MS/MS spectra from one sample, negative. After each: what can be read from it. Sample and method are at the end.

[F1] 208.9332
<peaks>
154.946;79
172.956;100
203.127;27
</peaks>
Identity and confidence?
Best ion formula, uncertain: C7H4Cl3O-. A better scan would help confirm this. Estimated probability 0.86. It comes off at 1.5 min. Energy setting: 30.
Fragment ions: 172.956 C7H3Cl2O- loss of HCl

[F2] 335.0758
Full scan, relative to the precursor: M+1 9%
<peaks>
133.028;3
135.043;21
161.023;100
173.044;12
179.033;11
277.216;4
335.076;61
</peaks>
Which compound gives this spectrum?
Ion C16H15O8-, likely [M-H]- of C16H16O8; structure open. Estimated probability 0.87. It comes off at 1.5 min. Energy setting: 30.
Candidates for C16H16O8 [M-H]-, with the chance of each: 3-Caffeoylquinic acid lactone, O=C(C=Cc1ccc(O)c(O)c1)OC1CC2(O)CC(OC2=O)C1O, p=0.10; 4-Caffeoyl-1,5-quinide, O=C(C=Cc1ccc(O)c(O)c1)OC1C(O)CC2(O)CC1OC2=O, p=0.09; 4-o-caffeoylshikimic acid, O=C(C=Cc1ccc(O)c(O)c1)OC1C(O)C=C(C(=O)O)CC1O, p=0.04; Dactylifric acid, O=C(C=Cc1ccc(O)c(O)c1)OC1C=C(C(=O)O)CC(O)C1O, p=0.04; O=C(C=Cc1ccc(O)c(O)c1)OC1CC2(O)CC(O)C1OC2=O, p=0.03; something else, p=0.70
Fragment ions: 335.076 precursor; 179.033 C9H7O4-; 173.044 C7H9O5-; 161.023 C9H5O3-; 135.043 C8H7O2-

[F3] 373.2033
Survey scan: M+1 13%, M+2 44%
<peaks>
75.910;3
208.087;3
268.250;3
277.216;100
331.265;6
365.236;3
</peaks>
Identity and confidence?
Candidate ion formulas, none certain: C22H29O5-, score 0.19. It comes off at 1.5 min. Energy setting: 30.

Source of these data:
Organism or sample type: Homo sapiens
Instrument: Thermo Q Exactive Plus Orbitrap
Study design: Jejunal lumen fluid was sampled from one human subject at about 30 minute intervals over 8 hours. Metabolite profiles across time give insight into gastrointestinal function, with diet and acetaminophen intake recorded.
This injection: method: CSH, negative mode; material: jejunum lumen supernatant; time: time point 8; factor: Time point 8
Dataset: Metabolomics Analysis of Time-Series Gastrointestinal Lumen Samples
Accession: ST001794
